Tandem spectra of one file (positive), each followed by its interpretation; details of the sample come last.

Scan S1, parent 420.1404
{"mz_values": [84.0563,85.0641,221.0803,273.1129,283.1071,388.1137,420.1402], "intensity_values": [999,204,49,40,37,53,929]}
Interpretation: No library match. Candidate ion formulas, none certain: C19H22N3O8+ (91% of fragment height). The first would be C19H21N3O8 as [M+H]+. Assuming C19H22N3O8+: peaks explained: 388.1137 C18H18N3O7+, 273.1129 C16H17O4+, 85.0641 C5H9O+, 84.0563 C3H6N3+. CE 27.5.

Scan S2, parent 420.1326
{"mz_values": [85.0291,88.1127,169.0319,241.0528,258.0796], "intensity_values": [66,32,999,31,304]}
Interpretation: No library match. Candidate ion formulas, none certain: C17H26NO9S+ (96% of fragment height). The first would be C17H22O9S as [M+NH4]+. Assuming C17H26NO9S+: peaks explained: 258.0796 C11H16NO4S+, 169.0319 C8H9O2S+, 85.0291 C4H5O2+. Precursor loses C6H10O5 to 258.0796. CE 27.5.

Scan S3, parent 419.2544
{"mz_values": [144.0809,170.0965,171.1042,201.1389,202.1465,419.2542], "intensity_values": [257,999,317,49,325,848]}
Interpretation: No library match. Candidate ion formulas, none certain: C23H35N2O5+ (100% of fragment height). The first would be C23H34N2O5 as [M+H]+. Assuming C23H35N2O5+: assigned ions: 201.1389 C13H17N2+, 170.0965 C12H12N+, 144.0809 C10H10N+. CE 27.5.

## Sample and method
Source given for the study: Selaginella moellendorffii
Mass spectrometer: Q Exactive
Project: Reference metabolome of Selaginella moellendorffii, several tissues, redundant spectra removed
